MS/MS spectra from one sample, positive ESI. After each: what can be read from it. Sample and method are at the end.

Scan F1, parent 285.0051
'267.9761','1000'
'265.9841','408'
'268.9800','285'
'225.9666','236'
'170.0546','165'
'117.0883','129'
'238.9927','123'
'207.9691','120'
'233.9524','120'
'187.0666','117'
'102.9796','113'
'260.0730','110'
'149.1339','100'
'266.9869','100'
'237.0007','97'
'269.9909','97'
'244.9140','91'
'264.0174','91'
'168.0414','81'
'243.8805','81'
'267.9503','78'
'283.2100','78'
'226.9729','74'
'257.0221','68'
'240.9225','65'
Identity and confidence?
Losses from the precursor: NH3 to 267.9761. Formula: undetermined. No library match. tR 2.6 min.

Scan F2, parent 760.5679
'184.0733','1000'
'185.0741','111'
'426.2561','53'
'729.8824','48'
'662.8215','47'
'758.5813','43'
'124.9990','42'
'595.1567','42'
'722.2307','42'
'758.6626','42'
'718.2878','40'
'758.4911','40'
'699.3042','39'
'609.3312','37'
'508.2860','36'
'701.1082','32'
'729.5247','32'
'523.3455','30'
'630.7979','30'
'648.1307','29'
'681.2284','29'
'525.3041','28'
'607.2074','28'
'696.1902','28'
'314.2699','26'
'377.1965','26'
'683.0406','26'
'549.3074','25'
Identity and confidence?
Tentatively the lipid PC 34:2 (C42H80NO8P, [M+H]+). What was isolated is the M+2 isotope of that ion. Confidence 0.68. tR 5.0 min.

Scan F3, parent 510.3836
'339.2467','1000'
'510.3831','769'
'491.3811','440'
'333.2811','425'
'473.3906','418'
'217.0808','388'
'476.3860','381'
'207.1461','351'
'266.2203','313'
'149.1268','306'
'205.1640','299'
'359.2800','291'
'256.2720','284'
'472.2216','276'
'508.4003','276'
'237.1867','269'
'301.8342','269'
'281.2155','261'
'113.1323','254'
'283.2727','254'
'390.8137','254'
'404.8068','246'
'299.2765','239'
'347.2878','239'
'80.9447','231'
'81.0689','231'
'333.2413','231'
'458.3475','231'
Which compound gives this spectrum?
Small ions: 149.1268 C6H17N2O2+, 113.1323 C8H17+. Formula: undetermined. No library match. tR 5.1 min.

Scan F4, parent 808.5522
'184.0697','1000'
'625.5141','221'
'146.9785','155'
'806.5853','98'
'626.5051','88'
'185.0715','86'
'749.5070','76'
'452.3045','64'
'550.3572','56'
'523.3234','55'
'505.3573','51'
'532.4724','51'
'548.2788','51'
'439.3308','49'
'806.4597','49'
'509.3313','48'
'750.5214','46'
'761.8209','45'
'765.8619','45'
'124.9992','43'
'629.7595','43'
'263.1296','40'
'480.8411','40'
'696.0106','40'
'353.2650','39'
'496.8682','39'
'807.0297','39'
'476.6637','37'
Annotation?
Tentative composition C45H79NO9P+. tR 5.1 min.

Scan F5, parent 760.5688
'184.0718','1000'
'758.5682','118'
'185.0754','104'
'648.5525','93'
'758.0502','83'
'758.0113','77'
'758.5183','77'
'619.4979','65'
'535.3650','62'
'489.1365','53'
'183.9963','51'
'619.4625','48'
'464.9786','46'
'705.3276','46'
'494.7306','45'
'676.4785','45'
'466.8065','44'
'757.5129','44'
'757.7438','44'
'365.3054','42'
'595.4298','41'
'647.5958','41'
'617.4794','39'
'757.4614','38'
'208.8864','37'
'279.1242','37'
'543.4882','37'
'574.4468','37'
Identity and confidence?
Tentatively the lipid PC 34:2 (C42H80NO8P, [M+H]+). What was isolated is the M+2 isotope of that ion. Confidence 0.59. tR 6.0 min.

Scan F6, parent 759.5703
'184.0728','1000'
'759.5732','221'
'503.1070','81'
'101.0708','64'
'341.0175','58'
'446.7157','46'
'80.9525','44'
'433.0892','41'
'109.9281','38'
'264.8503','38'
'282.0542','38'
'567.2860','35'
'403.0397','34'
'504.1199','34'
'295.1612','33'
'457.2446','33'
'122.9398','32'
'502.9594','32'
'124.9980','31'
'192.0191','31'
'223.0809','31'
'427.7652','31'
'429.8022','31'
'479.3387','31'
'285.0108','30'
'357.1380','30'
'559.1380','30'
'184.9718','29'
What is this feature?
Tentatively the lipid PC 34:2 (C42H80NO8P, [M+H]+). What was isolated is the M+1 isotope of that ion. Confidence 0.50. tR 6.5 min.

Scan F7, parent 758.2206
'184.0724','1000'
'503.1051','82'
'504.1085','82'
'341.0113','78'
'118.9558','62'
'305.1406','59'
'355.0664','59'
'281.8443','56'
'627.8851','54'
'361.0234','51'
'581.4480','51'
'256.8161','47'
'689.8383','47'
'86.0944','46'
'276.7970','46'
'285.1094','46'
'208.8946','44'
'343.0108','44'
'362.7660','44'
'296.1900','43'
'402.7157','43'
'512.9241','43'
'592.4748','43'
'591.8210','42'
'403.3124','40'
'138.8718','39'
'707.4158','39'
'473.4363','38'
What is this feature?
Reads as siloxane background ion. This scan alone may not settle the call. Confidence 0.93. tR 6.6 min.

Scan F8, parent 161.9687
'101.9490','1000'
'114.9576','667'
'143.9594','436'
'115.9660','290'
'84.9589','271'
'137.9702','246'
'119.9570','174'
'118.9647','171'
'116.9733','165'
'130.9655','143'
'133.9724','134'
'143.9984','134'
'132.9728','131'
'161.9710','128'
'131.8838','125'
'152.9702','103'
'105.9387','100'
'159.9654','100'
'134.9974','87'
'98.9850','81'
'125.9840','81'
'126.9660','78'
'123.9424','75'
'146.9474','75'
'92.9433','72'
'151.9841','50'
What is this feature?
Losses from the precursor: CO to 133.9724, C2H2O to 119.9570. Formula: undetermined. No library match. tR 7.6 min.

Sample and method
Sample origin: Homo sapiens
Mass spectrometer: maXis
Title: DrugMetabolism
Repository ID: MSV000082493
